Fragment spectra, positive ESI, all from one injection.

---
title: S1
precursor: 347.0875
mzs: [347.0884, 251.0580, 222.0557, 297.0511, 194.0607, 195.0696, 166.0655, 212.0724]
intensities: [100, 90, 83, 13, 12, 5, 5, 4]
ion: ["C16H15N2O7+ (precursor)", "C15H9NO3+•", "C14H8NO2+", "C15H9N2O5+ loss of CH6O2", "C13H8NO+", null, "C12H8N+", null]
Interpretation: Tentatively COC(=O)c1c(C)nc(CO)c(C(=O)O)c1-c1ccccc1[N+](=O)[O-] or a related isomer (C16H14N2O7, [M+H]+). Class: Benzene and substituted derivatives. Estimated probability 0.52. It comes off at 0.4 min.
Ranked candidates for C16H14N2O7 [M+H]+: 0.35 COC(=O)c1c(C)nc(CO)c(C(=O)O)c1-c1ccccc1[N+](=O)[O-] | 0.04 COC(=O)c1c(C)nc(CO)c(C(=O)O)c1-c1cccc([N+](=O)[O-])c1 (in silico) | 0.61 something else

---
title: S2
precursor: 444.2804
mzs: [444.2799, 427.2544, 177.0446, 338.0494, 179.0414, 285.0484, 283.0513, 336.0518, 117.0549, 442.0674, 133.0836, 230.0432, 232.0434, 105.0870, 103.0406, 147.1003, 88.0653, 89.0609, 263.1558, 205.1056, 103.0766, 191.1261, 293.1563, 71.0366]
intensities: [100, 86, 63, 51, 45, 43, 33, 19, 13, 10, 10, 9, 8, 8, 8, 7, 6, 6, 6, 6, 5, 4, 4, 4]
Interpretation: Precursor loses NH3 to 427.2544. By mass alone: 117.0549 C5H9O3+. No confident formula. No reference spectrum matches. It comes off at 0.4 min.

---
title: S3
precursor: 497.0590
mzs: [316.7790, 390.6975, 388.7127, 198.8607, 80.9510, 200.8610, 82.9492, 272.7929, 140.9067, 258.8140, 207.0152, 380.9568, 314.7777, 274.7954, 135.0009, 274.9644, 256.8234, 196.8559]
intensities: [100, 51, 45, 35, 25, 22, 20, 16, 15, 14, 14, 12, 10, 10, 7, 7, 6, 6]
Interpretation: Likely inorganic or metal-containing ion. This scan alone may not settle the call. Estimated probability 0.52. It comes off at 0.4 min.

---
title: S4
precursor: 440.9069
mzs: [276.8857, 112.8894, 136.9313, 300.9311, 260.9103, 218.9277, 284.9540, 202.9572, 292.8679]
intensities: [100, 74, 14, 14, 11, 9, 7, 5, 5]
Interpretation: Likely inorganic or metal-containing ion. Estimated probability 0.80. It comes off at 0.4 min.

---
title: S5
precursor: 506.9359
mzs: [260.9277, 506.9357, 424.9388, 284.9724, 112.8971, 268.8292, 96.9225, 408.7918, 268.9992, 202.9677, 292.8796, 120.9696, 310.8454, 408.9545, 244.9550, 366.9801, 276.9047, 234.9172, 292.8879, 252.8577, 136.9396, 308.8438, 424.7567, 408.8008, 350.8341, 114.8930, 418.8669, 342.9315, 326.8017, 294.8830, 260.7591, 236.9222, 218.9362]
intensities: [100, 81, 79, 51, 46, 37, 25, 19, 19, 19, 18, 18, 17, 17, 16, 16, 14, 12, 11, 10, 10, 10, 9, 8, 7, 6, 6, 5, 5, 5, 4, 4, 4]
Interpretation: Likely inorganic or metal-containing ion. Estimated probability 0.80. It comes off at 0.4 min.

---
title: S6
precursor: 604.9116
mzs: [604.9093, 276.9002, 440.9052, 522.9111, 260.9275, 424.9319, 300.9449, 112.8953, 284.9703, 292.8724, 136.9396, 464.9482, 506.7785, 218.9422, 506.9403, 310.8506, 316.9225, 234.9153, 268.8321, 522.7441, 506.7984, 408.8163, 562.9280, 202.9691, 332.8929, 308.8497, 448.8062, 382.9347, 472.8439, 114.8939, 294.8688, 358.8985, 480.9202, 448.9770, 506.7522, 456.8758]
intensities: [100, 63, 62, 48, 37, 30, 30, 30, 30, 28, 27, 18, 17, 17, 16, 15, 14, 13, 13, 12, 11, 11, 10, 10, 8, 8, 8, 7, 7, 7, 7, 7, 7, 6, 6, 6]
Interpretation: Likely inorganic or metal-containing ion. Estimated probability 0.80. It comes off at 0.4 min.

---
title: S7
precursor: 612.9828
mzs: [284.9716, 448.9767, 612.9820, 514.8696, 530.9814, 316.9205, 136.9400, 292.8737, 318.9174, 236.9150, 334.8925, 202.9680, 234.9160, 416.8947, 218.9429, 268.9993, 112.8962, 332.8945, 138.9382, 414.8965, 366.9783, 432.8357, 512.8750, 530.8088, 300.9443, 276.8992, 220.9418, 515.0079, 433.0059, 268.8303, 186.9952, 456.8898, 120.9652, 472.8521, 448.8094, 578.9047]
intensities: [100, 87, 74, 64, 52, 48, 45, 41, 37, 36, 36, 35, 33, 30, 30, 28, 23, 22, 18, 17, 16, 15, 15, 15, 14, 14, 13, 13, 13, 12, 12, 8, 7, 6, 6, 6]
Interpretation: Likely inorganic or metal-containing ion. Estimated probability 0.80. It comes off at 0.4 min.

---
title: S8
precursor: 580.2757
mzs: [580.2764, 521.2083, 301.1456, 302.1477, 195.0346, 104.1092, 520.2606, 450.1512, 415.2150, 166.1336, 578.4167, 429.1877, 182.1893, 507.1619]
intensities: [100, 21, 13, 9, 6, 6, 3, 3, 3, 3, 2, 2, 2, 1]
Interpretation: Precursor loses C3H9N to 521.2083, C2H4O2 to 520.2606. No confident formula. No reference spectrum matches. It comes off at 1.2 min.

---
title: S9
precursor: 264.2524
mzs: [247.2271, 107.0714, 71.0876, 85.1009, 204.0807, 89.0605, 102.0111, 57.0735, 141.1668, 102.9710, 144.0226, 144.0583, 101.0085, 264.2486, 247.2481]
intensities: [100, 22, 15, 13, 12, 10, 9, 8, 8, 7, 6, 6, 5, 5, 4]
ion: ["C14H31O3+ loss of NH3", "C4H11O3+", null, "C6H13+", null, null, null, null, null, null, null, null, null, null, null]
Interpretation: Ion formula probably C14H34NO3+. This ion alone may not settle the call. Estimated probability 0.77. It comes off at 1.3 min.

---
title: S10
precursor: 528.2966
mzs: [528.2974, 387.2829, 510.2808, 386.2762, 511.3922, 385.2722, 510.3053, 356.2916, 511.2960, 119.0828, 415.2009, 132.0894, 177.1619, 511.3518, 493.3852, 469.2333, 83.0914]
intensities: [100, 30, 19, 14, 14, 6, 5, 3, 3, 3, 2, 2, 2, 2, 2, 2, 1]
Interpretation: Ion formula probably C27H45NO7P+. The selected precursor is its M+2 isotope peak. It comes off at 1.4 min.

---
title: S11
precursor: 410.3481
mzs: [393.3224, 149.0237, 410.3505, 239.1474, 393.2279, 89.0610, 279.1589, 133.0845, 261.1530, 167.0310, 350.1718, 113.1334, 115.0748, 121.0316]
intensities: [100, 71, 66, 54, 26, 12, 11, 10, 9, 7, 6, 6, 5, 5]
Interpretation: Precursor loses NH3 to 393.3224. By mass alone: 113.1334 C8H17+. No confident formula. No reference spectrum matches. It comes off at 1.6 min.

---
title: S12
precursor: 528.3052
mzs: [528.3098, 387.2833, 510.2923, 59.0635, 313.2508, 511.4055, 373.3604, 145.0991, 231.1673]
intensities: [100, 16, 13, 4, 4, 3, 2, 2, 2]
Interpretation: Ion formula probably C27H47NO7P+. This scan alone may not settle the call. It comes off at 1.6 min.

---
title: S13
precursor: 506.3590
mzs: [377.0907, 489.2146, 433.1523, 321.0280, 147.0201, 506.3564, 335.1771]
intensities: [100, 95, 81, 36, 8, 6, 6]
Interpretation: Ion formula probably C26H53NO6P+. Much of the strong signal is not assigned to this ion. It comes off at 2.2 min.

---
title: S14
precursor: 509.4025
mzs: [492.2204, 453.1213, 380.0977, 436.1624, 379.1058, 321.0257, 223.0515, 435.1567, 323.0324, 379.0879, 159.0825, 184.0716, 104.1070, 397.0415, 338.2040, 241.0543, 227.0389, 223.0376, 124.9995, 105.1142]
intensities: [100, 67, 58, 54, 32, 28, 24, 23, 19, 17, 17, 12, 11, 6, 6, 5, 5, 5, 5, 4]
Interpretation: Ion formula probably C27H57O8+. This ion alone may not settle the call. It comes off at 2.2 min.

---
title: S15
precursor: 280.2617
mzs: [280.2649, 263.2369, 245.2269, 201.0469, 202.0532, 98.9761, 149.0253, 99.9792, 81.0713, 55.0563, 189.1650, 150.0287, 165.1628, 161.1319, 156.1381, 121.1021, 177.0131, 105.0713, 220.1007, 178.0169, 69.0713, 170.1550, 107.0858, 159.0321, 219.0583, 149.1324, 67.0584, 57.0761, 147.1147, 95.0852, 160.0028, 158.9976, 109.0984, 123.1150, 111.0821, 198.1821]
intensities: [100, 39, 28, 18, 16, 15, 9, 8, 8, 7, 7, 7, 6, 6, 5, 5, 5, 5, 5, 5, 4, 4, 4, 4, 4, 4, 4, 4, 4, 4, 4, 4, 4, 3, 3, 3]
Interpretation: A weak lead: FA 18:2 amide, C18H33NO, [M+H]+. It comes off at 2.2 min.

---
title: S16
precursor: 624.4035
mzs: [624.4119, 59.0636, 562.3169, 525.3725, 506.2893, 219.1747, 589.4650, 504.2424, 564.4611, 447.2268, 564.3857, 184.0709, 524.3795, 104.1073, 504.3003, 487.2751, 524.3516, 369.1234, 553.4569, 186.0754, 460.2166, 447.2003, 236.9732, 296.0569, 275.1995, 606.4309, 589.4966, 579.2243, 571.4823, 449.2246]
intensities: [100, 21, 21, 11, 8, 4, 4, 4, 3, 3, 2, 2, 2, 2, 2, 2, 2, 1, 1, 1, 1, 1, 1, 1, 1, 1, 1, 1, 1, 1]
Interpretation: Precursor loses C2H4O2 to 564.3857. By mass alone: 104.1073 C5H14NO+. No confident formula. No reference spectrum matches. It comes off at 2.6 min.

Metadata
Source: Homo sapiens
Clinical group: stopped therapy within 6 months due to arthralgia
Material: serum
Time: 3 months
Method: positive mode
Treatment: aromatase inhibitor therapy
Dataset: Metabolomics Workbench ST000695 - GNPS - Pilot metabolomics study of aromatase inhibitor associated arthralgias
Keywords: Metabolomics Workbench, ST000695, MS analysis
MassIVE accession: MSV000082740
